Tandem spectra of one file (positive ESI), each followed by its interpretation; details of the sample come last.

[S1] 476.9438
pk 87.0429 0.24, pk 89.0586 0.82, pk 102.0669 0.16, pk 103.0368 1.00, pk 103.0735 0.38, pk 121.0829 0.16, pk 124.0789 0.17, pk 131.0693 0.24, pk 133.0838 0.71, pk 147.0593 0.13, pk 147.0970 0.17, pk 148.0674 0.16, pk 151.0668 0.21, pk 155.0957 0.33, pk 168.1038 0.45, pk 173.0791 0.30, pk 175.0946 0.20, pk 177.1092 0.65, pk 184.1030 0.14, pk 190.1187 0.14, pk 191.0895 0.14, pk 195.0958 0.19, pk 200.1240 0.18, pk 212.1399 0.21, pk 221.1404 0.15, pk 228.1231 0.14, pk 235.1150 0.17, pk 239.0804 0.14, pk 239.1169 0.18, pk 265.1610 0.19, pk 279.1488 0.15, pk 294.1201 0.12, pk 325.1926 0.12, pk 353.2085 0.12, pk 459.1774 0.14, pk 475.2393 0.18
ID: Low-mass fragments fit 89.0586 C4H9O2+, 87.0429 C4H7O2+. tR 231 s.

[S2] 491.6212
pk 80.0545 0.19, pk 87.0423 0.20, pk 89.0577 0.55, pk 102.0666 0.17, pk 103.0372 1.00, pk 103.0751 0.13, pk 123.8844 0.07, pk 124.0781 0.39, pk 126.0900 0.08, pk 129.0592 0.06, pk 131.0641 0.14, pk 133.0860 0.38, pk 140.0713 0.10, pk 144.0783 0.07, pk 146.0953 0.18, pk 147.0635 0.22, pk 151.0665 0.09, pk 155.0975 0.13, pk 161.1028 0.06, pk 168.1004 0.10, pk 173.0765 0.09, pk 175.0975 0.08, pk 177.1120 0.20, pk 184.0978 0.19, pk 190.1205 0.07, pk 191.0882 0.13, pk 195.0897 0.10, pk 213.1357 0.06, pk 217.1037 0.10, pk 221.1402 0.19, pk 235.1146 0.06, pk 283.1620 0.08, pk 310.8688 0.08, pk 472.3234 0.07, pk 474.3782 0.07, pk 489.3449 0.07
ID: Low-mass fragments fit 140.0713 C7H10NO2+, 133.0860 C6H13O3+. tR 233 s.

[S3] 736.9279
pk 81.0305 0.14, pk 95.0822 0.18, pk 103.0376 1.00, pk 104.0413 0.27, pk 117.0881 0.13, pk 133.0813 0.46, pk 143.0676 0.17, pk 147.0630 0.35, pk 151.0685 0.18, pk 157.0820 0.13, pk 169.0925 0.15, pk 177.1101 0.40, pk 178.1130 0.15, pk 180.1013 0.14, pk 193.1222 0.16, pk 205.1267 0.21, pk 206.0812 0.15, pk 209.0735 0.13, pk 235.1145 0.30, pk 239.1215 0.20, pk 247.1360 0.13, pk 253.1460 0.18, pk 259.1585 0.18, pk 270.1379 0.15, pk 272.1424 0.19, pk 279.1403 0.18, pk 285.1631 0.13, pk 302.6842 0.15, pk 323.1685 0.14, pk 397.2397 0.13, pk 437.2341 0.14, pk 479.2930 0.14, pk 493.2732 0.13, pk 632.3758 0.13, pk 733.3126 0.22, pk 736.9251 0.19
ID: No confident match or formula. tR 233 s.

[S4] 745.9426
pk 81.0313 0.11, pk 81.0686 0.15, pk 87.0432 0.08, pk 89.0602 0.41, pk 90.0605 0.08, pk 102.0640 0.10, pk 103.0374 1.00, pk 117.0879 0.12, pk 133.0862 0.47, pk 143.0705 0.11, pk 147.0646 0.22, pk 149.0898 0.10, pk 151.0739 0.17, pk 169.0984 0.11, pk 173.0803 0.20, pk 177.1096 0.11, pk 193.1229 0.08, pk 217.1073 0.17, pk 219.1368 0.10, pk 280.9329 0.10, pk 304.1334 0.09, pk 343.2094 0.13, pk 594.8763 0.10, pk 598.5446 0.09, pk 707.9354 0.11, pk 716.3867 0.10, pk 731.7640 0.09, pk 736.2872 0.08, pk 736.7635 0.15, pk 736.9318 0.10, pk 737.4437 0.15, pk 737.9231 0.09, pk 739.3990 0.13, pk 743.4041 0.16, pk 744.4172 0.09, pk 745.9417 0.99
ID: Low-mass fragments fit 143.0705 C7H11O3+, 133.0862 C6H13O3+, 89.0602 C4H9O2+, 87.0432 C4H7O2+. tR 233 s.

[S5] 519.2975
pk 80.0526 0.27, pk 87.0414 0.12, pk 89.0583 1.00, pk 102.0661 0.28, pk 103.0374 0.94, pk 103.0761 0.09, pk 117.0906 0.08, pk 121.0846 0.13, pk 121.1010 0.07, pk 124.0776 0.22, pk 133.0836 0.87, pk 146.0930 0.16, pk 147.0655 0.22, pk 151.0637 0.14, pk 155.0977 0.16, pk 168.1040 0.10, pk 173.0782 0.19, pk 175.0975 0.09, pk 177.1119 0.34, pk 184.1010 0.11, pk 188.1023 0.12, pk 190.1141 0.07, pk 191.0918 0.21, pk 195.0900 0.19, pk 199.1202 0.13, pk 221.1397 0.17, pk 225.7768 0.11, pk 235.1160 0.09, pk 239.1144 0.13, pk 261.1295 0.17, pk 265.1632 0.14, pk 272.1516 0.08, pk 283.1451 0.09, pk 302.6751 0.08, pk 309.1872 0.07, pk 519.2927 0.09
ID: Low-mass fragments fit 121.1010 C9H13+, 103.0761 C5H11O2+. tR 234 s.

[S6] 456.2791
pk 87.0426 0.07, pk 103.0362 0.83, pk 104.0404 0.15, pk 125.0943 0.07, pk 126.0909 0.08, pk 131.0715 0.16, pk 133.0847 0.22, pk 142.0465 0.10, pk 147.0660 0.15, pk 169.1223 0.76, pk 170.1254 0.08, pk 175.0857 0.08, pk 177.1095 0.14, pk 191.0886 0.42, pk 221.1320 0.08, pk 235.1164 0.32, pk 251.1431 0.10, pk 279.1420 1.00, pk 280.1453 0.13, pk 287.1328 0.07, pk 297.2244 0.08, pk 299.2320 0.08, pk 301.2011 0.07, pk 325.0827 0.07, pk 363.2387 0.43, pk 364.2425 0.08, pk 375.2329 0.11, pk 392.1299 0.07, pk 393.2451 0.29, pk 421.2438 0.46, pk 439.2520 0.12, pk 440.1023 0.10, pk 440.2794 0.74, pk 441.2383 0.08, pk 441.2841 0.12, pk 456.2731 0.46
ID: Neutral losses: NH3 to 439.2520. Low-mass fragments fit 169.1223 C10H17O2+. tR 234 s.

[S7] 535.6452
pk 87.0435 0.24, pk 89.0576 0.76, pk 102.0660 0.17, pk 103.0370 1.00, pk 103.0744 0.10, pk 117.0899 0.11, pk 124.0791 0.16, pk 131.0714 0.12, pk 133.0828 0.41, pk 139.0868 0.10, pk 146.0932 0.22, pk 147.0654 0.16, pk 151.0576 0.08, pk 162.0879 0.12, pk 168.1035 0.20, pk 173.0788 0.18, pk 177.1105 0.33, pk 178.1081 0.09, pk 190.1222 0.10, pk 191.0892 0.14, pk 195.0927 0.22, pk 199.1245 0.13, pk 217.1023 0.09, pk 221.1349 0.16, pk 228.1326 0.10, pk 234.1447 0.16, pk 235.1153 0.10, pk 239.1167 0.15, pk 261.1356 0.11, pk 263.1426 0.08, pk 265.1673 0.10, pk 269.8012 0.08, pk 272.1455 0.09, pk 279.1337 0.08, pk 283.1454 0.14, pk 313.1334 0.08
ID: Low-mass fragments fit 139.0868 C7H11N2O+, 87.0435 C4H7O2+. tR 236 s.

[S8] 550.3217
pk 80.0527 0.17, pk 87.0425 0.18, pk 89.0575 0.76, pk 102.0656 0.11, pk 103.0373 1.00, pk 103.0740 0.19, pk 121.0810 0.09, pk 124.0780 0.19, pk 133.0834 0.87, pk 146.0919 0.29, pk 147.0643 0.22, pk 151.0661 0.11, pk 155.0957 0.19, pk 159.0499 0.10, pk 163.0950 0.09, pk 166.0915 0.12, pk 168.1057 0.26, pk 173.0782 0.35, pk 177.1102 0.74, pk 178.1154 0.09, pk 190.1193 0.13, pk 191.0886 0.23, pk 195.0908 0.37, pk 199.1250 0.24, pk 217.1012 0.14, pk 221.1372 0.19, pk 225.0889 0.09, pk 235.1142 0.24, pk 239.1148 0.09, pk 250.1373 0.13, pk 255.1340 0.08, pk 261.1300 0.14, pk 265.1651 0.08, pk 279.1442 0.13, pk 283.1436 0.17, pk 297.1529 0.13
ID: Tentative composition C26H48NO11+. The call may need more than this one scan. Much of the strong signal is not assigned to this ion. tR 237 s.

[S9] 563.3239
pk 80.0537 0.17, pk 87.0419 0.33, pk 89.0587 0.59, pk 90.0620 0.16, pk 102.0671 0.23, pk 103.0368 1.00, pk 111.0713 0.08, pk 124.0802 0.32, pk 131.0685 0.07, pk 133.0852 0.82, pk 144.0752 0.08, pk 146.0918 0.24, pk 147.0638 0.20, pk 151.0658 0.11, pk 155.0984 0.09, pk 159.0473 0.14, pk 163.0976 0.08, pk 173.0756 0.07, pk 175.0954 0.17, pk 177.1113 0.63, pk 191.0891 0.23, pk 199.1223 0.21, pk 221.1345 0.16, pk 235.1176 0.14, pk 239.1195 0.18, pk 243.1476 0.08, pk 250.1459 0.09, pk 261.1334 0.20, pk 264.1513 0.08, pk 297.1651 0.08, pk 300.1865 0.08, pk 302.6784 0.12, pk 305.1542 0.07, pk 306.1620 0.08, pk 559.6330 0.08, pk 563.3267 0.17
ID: Low-mass fragments fit 146.0918 C5H12N3O2+, 89.0587 C4H9O2+. tR 238 s.

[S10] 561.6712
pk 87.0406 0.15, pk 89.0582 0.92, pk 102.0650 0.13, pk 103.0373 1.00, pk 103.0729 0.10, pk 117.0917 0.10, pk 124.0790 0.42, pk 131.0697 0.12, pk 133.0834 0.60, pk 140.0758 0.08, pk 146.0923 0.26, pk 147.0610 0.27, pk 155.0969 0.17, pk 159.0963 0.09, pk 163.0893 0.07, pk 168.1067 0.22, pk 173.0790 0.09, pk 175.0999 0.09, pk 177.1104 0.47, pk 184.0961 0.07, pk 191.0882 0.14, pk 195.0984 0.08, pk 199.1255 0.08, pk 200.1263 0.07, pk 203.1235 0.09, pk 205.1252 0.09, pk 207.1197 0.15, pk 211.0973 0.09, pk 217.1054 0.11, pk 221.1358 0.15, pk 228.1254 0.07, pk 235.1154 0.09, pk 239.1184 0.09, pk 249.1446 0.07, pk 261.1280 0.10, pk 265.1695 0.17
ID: Low-mass fragments fit 117.0917 C6H13O2+, 102.0650 C3H8N3O+. tR 238 s.

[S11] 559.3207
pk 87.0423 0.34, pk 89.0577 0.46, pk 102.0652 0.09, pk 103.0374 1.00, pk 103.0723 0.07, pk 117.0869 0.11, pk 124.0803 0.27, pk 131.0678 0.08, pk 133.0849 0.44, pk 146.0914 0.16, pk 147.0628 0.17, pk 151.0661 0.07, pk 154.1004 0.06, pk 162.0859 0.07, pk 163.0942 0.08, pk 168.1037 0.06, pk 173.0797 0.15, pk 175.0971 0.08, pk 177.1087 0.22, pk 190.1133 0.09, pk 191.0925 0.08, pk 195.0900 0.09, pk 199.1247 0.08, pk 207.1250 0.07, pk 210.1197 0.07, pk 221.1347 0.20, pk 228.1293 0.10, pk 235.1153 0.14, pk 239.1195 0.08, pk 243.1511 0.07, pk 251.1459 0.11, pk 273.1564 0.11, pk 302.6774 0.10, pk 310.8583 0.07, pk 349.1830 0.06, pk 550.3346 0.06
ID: Low-mass fragments fit 146.0914 C5H12N3O2+, 102.0652 C3H8N3O+. tR 239 s.

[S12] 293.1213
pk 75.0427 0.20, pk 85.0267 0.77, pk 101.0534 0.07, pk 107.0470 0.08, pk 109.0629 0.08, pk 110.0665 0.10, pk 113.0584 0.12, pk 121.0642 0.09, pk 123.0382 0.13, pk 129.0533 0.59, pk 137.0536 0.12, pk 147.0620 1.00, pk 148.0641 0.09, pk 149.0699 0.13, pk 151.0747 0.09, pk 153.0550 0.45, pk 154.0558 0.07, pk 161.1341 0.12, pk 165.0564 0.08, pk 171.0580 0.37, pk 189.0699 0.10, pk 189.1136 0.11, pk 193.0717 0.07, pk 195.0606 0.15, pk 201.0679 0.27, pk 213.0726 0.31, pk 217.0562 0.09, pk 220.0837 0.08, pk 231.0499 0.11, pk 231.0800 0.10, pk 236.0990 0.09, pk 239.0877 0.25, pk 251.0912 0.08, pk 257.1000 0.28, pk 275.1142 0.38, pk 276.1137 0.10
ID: Tentative composition C12H21O8+. A better scan would help confirm this. Much of the strong signal is not assigned to this ion. tR 240 s.

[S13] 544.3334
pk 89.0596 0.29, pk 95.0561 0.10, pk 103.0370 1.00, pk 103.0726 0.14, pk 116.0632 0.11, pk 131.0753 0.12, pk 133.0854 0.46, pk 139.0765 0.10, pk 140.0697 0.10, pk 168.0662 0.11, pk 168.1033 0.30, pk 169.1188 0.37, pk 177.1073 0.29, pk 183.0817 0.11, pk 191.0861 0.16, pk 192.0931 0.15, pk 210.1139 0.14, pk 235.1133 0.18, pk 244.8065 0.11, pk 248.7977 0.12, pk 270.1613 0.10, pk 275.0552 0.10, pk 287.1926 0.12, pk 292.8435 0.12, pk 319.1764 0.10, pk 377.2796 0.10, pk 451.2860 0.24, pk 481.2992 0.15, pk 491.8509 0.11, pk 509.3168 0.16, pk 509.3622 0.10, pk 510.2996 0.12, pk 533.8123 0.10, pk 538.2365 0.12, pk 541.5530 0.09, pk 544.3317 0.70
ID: Low-mass fragments fit 168.0662 C8H10NO3+, 89.0596 C4H9O2+. tR 240 s.

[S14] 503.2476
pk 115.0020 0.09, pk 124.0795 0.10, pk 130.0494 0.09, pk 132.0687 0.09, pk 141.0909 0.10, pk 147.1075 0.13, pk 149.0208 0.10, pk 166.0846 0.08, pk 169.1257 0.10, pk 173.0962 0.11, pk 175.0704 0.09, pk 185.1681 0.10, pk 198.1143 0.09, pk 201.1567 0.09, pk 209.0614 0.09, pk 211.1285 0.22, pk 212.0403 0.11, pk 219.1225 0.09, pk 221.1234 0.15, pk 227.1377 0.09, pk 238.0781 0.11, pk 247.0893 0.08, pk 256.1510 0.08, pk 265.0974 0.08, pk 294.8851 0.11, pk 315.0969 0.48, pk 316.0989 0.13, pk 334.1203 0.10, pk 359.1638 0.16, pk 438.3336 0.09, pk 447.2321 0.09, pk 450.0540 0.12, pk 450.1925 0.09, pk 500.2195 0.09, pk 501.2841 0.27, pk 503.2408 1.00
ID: Low-mass fragments fit 130.0494 C5H8NO3+, 115.0020 C4H3O4+. tR 241 s.

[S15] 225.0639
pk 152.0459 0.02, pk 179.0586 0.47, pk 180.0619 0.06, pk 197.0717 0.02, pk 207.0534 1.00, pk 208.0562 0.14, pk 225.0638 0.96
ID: Tentative formulas, best first: C6H14N2O5P+, score 0.13. Neutral losses: H2O to 207.0534, CH2O2 to 179.0586. tR 242 s.

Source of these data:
Species: Homo sapiens
MS platform: maXis
Preparation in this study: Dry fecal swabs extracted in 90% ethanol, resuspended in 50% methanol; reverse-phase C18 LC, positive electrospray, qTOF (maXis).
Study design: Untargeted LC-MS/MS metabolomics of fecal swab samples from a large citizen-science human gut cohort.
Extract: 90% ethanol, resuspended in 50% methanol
Material: feces
Clinical group: unhealthy (not otherwise specified)
Project: AmericanGut3K dataset
